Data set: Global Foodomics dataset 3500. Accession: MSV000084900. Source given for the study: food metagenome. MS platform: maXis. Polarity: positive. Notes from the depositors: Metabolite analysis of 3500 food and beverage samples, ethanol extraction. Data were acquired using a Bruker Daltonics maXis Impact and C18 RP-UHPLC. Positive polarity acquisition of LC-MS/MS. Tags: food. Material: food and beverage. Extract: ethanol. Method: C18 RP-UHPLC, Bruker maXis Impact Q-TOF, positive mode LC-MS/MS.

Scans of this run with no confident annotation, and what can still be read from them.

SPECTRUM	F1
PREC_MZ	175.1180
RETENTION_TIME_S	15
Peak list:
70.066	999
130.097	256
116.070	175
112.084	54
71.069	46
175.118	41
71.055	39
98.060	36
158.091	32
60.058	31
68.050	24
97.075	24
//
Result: Mass differences fit CH3NO to 130.097. Fragment formulas: 130.097 C5H12N3O+, 116.070 C5H10NO2+, 70.066 C4H8N+. Likely Arginine, NC(N)=NCCCC(N)C(=O)O (C6H14N4O2, [M+H]+). Class: Carboxylic acids and derivatives. Estimated probability 0.85.
Ranked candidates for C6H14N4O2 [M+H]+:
Arginine, NC(N)=NCCCC(N)C(=O)O (85%)
something else (15%)

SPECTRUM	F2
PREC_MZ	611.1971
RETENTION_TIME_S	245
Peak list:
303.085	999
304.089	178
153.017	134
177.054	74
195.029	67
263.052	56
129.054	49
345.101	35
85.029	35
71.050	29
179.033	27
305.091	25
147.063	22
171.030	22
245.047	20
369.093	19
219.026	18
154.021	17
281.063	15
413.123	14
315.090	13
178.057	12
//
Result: [M+H]+ of C28H34O15; a weak lead is Hesperidin, COc1ccc(C2CC(=O)c3c(O)cc(OC4OC(COC5OC(C)C(O)C(O)C5O)C(O)C(O)C4O)cc3O2)cc1O or something close to it. Estimated probability 0.52.
Ranked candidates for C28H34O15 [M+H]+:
Hesperidin, COc1ccc(C2CC(=O)c3c(O)cc(OC4OC(COC5OC(C)C(O)C(O)C5O)C(O)C(O)C4O)cc3O2)cc1O (52%)
Neohesperidin, COc1ccc(C2CC(=O)c3c(O)cc(OC4OC(CO)C(O)C(O)C4OC4OC(C)C(O)C(O)C4O)cc3O2)cc1O (15%)
something else (33%)

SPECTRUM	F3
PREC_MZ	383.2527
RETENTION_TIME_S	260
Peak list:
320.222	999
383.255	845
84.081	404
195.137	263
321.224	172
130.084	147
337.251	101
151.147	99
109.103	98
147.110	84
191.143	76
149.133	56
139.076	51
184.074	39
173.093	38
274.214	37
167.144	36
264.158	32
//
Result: By mass alone: 149.133 C11H17+, 84.081 C5H10N+.

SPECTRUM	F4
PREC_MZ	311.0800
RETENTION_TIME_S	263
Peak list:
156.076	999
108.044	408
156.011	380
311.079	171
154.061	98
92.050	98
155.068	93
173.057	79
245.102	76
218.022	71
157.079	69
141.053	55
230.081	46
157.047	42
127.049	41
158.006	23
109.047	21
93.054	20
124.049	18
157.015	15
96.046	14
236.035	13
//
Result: Assigned ions: 156.076 C6H10N3O2+, 108.044 C6H6NO+. Likely Sulfadimethoxine, COc1cc(NS(=O)(=O)c2ccc(N)cc2)nc(OC)n1 (C12H14N4O4S, [M+H]+). Estimated probability 0.79.
Ranked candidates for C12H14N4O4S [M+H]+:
Sulfadimethoxine, COc1cc(NS(=O)(=O)c2ccc(N)cc2)nc(OC)n1 (79%)
sulphamoprine, COc1cc(OC)nc(NS(=O)(=O)c2ccc(N)cc2)n1 (9%)
Sulfadoxine, COc1ncnc(NS(=O)(=O)c2ccc(N)cc2)c1OC (5%)
something else (7%)

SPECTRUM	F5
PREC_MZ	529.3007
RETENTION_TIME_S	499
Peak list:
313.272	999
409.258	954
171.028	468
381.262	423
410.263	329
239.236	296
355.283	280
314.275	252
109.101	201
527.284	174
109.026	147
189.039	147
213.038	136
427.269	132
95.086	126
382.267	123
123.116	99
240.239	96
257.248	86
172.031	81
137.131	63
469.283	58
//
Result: By mass alone: 95.086 C7H11+. Tentative formulas, best first: C27H45O10+ (92% of fragment height).

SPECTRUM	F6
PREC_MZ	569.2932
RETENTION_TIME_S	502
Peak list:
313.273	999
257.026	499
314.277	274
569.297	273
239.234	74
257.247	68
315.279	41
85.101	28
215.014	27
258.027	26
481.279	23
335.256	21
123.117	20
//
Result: Assigned ions: 313.273 C19H37O3+, 257.247 C16H33O2+, 239.234 C16H31O+. Ion formula probably C27H46NaO11+. Estimated probability 0.54.
Ranked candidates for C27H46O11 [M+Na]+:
CCCCCCCCCCCCCCCC(=O)OCC(O)COC(=O)C(OC(C)=O)C(OC(C)=O)C(=O)O (33%)
CCCCCCCCCCCCCCCC(=O)OCC(CO)OC(=O)C(OC(C)=O)C(OC(C)=O)C(=O)O (7%)
something else (60%)

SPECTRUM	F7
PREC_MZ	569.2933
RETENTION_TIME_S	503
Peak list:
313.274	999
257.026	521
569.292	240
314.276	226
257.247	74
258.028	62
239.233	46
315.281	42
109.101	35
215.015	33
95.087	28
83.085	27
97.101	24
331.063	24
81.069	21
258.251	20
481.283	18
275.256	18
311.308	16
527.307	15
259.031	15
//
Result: Ion formula probably C27H46NaO11+. Estimated probability 0.54.
Ranked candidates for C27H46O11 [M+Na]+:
CCCCCCCCCCCCCCCC(=O)OCC(O)COC(=O)C(OC(C)=O)C(OC(C)=O)C(=O)O (33%)
CCCCCCCCCCCCCCCC(=O)OCC(CO)OC(=O)C(OC(C)=O)C(OC(C)=O)C(=O)O (7%)
something else (60%)

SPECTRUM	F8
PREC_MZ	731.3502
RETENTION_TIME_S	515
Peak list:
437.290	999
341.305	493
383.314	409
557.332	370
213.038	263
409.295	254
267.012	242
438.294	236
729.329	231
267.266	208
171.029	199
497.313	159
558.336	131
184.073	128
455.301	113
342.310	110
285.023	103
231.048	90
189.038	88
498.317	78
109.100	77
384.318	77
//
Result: Ion formula probably C35H55O16+. Estimated probability 0.65.

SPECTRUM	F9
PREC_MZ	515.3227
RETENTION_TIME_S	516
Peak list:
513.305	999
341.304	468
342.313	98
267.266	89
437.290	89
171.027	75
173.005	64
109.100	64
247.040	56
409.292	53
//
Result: Tentative formulas, best first: C27H47O9+ (100% of fragment height).

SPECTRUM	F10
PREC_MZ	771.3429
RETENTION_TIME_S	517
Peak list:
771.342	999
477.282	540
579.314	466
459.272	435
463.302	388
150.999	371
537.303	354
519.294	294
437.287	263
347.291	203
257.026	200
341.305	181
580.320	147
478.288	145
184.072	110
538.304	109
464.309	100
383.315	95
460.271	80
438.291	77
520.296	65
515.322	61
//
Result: Ion formula probably C35H56NaO17+. Estimated probability 0.69.

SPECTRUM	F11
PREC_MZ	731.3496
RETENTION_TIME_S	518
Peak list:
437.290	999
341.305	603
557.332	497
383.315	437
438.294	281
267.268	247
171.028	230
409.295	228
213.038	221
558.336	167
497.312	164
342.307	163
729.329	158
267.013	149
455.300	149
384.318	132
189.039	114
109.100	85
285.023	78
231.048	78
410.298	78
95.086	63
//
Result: Ion formula probably C35H55O16+. Estimated probability 0.65.

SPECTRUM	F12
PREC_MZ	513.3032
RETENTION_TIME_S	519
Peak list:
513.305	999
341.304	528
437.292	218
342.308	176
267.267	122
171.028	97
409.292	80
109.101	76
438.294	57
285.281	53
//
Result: Tentative formulas, best first: C27H45O9+ (100% of fragment height).

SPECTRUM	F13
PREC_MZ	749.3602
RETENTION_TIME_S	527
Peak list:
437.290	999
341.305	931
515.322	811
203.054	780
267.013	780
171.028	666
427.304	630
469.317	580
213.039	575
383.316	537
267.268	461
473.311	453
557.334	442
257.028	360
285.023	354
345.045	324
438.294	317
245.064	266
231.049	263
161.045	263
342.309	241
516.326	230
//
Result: Tentative formulas, best first: C35H57O17+ (100% of fragment height).

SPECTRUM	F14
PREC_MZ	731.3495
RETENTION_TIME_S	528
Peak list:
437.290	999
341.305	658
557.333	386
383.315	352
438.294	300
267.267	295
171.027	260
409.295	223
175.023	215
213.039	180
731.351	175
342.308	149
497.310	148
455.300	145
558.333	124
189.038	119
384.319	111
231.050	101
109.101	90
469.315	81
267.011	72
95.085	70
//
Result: Peaks explained: 557.333 C29H49O10+, 437.290 C25H41O6+, 383.315 C23H43O4+, 341.305 C21H41O3+, 267.267 C18H35O+, 171.027 C7H7O5+. Ion formula probably C35H55O16+. Estimated probability 0.65.

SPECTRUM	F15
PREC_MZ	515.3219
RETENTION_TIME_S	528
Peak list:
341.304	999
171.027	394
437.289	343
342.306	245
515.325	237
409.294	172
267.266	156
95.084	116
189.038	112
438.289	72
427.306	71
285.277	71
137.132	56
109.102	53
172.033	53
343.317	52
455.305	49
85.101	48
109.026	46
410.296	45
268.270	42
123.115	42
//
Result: Fragment formulas: 341.304 C21H41O3+, 171.027 C7H7O5+. Ion formula probably C27H47O9+. Estimated probability 0.67.

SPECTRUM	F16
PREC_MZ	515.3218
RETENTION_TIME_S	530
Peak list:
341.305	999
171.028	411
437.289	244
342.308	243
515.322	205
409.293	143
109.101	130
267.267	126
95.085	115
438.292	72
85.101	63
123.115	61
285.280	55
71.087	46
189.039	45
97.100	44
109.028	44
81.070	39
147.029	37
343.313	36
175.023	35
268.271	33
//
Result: Fragments: 437.289 C25H41O6+, 409.293 C24H41O5+, 341.305 C21H41O3+, 171.028 C7H7O5+. Ion formula probably C27H47O9+. Estimated probability 0.67.

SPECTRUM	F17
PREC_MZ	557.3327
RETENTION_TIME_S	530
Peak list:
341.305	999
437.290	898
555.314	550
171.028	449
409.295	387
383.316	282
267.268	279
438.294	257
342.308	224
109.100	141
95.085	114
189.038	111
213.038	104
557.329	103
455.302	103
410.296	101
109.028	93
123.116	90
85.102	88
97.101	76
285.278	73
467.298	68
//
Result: Fragment formulas: 437.290 C25H41O6+, 341.305 C21H41O3+, 171.028 C7H7O5+. C29H49O10+; most likely C29H48O10 as [M+H]+. No structure assigned. Estimated probability 0.85.
Ranked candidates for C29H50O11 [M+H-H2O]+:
CCCCCCCCCCCCCCCCCC(=O)OCC(O)COC(=O)C(OC(C)=O)C(OC(C)=O)C(=O)O (8%)
CCCCCCCCCCCCCCCCCC(=O)OCC(CO)OC(=O)C(OC(C)=O)C(OC(C)=O)C(=O)O (4%)
something else (88%)

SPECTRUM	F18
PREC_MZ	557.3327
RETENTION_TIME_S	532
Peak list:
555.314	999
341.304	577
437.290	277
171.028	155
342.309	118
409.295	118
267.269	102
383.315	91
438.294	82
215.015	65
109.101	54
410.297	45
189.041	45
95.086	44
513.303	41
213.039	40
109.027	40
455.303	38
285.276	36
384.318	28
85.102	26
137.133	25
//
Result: C29H49O10+; most likely C29H48O10 as [M+H]+. No structure assigned. Estimated probability 0.83.
Ranked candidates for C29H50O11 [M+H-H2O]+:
CCCCCCCCCCCCCCCCCC(=O)OCC(O)COC(=O)C(OC(C)=O)C(OC(C)=O)C(=O)O (8%)
CCCCCCCCCCCCCCCCCC(=O)OCC(CO)OC(=O)C(OC(C)=O)C(OC(C)=O)C(=O)O (4%)
something else (88%)

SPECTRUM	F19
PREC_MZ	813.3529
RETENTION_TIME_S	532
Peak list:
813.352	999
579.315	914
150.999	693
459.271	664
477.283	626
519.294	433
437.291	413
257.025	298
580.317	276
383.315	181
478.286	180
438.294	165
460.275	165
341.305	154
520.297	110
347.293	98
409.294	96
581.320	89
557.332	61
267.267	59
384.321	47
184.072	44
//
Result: [M+Na]+ of C37H58O18; a weak lead is CCCCCCCCCCCCCCCCCC(=O)OCC(COC(=O)C(OC(C)=O)C(OC(C)=O)C(=O)O)OC(=O)C(OC(C)=O)C(OC(C)=O)C(=O)O or something close to it. Estimated probability 0.56.
Ranked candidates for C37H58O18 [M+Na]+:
CCCCCCCCCCCCCCCCCC(=O)OCC(COC(=O)C(OC(C)=O)C(OC(C)=O)C(=O)O)OC(=O)C(OC(C)=O)C(OC(C)=O)C(=O)O (56%)
something else (44%)

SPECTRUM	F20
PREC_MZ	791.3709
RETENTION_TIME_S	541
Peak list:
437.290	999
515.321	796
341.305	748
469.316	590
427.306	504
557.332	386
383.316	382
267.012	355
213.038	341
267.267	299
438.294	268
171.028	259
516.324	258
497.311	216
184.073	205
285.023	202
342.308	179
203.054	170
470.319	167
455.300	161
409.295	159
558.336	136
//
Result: [M+H]+ of C37H58O18; a weak lead is CCCCCCCCCCCCCCCCCC(=O)OCC(COC(=O)C(OC(C)=O)C(OC(C)=O)C(=O)O)OC(=O)C(OC(C)=O)C(OC(C)=O)C(=O)O or something close to it. Class: Carboxylic acids and derivatives. Estimated probability 0.56.
Ranked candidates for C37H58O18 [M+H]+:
CCCCCCCCCCCCCCCCCC(=O)OCC(COC(=O)C(OC(C)=O)C(OC(C)=O)C(=O)O)OC(=O)C(OC(C)=O)C(OC(C)=O)C(=O)O (56%)
something else (44%)

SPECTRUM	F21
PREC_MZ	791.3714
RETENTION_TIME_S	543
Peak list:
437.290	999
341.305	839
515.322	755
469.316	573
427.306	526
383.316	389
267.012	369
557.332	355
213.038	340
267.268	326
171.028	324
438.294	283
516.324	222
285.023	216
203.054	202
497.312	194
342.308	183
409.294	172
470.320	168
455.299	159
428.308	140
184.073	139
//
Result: [M+H]+ of C37H58O18; a weak lead is CCCCCCCCCCCCCCCCCC(=O)OCC(COC(=O)C(OC(C)=O)C(OC(C)=O)C(=O)O)OC(=O)C(OC(C)=O)C(OC(C)=O)C(=O)O or something close to it. Estimated probability 0.56.
Ranked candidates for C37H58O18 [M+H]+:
CCCCCCCCCCCCCCCCCC(=O)OCC(COC(=O)C(OC(C)=O)C(OC(C)=O)C(=O)O)OC(=O)C(OC(C)=O)C(OC(C)=O)C(=O)O (56%)
something else (44%)

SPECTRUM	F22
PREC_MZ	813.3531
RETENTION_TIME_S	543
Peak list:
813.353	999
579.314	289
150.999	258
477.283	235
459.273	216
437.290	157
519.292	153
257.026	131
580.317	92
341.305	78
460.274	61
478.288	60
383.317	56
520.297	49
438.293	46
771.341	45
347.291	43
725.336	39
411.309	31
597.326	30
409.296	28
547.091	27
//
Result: Mass differences fit C2H2O to 771.341. [M+Na]+ of C37H58O18; a weak lead is CCCCCCCCCCCCCCCCCC(=O)OCC(COC(=O)C(OC(C)=O)C(OC(C)=O)C(=O)O)OC(=O)C(OC(C)=O)C(OC(C)=O)C(=O)O or something close to it. Estimated probability 0.56.
Ranked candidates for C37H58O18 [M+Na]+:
CCCCCCCCCCCCCCCCCC(=O)OCC(COC(=O)C(OC(C)=O)C(OC(C)=O)C(=O)O)OC(=O)C(OC(C)=O)C(OC(C)=O)C(=O)O (56%)
something else (44%)
